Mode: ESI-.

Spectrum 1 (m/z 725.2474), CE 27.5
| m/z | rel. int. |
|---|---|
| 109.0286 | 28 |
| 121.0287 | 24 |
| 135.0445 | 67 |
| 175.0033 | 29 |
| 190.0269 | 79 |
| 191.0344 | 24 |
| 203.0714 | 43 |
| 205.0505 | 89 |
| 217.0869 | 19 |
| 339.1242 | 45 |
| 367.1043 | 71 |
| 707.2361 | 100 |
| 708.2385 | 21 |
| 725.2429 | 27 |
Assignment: Tentative formulas, best first: C32H39F2N4O13- (score 0.89, explains 93%); C38H37N4O11- (score 0.11, explains 93%). If C32H39F2N4O13-: main product ions: 707.2361 C32H37F2N4O12-, 217.0869 C13H13O3-, 205.0505 C11H9O4-, 203.0714 C12H11O3-, 191.0344 C10H7O4-, 135.0445 C8H7O2-, 121.0287 C7H5O2-. Losses from the precursor: H2O to 707.2361.

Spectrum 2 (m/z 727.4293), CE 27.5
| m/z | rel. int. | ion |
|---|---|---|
| 59.0126 | 20 |  |
| 71.0128 | 2 |  |
| 171.1022 | 83 | C9H15O3- |
| 172.1053 | 3 |  |
| 235.0825 | 3 |  |
| 253.0935 | 7 | C9H17O8- |
| 277.2178 | 100 | C18H29O2- |
| 278.2212 | 9 |  |
Assignment: Likely formula C38H64O13 ([M-H]-, ion C38H63O13-). (p = 0.76).

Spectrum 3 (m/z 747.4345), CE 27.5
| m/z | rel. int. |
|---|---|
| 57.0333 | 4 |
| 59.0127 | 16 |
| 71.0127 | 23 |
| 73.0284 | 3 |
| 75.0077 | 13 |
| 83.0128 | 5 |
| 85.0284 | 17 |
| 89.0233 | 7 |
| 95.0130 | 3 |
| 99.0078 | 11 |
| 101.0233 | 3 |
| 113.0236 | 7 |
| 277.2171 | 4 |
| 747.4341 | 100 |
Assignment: Likely formula C41H64O12 ([M-H]-, ion C41H63O12-).

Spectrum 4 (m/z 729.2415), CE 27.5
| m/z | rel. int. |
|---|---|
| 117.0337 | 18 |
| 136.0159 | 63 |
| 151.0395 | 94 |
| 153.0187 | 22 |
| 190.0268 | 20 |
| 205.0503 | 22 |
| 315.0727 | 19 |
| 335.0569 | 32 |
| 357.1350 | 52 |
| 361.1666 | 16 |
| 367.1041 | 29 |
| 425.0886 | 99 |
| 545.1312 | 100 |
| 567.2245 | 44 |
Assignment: Tentative formulas, best first: C37H37N4O12- (score 0.09, explains 97%).

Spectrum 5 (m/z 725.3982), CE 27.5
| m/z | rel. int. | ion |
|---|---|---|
| 59.0126 | 31 |  |
| 71.0127 | 22 |  |
| 85.0283 | 6 |  |
| 89.0234 | 22 |  |
| 101.0234 | 19 |  |
| 113.0235 | 11 |  |
| 119.0343 | 7 | C4H7O4- |
| 125.0238 | 8 | C6H5O3- |
| 235.0821 | 11 | C9H15O7- |
| 267.2334 | 74 | C17H31O2- |
| 397.1357 | 100 | C15H25O12- |
| 398.1386 | 8 |  |
| 415.1464 | 29 | C15H27O13- |
| 665.3741 | 5 | C32H57O14- (C2H4O2 lost) |
Assignment: Best ion formula, uncertain: C34H61O16-. (p = 0.73).

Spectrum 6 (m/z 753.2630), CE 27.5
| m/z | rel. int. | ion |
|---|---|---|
| 61.9872 | 8 |  |
| 71.0127 | 6 |  |
| 93.0336 | 11 |  |
| 108.0208 | 60 |  |
| 109.0287 | 29 | C6H5O2- |
| 137.0238 | 21 | C7H5O3- |
| 152.0109 | 80 | C7H4O4-• |
| 153.0188 | 36 | C7H5O4- |
| 177.0189 | 32 | C9H5O4- |
| 315.0728 | 100 | C13H15O9- |
| 339.0727 | 41 | C15H15O9- |
| 383.0626 | 46 | C16H15O11- |
| 401.0731 | 20 | C16H17O12- |
| 753.2629 | 13 | C35H45O18- precursor |
Assignment: Best ion formula, uncertain: C35H45O18-. (p = 0.50).

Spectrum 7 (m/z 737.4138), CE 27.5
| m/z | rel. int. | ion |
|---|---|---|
| 59.0127 | 8 |  |
| 61.9872 | 5 |  |
| 69.0335 | 5 |  |
| 71.0127 | 6 |  |
| 101.0235 | 4 | C4H5O3- |
| 151.1122 | 3 | C10H15O- |
| 161.0968 | 4 | C11H13O- |
| 179.1075 | 9 | C11H15O2- |
| 197.1181 | 45 | C11H17O3- |
| 198.1214 | 3 |  |
| 253.0932 | 3 | C9H17O8- |
| 277.2179 | 57 | C18H29O2- |
| 278.2213 | 5 |  |
| 737.4133 | 100 | C39H61O13- precursor |
Assignment: Likely formula C39H62O13 ([M-H]-, ion C39H61O13-). (p = 0.77).

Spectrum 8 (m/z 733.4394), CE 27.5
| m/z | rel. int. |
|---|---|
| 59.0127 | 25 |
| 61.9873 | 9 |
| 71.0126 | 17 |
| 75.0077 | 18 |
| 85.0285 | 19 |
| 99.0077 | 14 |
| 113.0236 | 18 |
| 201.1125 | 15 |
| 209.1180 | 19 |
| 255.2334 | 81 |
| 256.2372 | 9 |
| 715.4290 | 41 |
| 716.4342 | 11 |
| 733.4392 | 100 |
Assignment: Tentative formulas, best first: C38H61N4O10- (score 0.22, explains 84%). Losses from the precursor: H2O to 715.4290.

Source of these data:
Source given for the study: Ormosia hosiei
MS platform: Q Exactive
Dataset: Reference metabolome of Ormosia hosiei, several tissues, redundant spectra removed
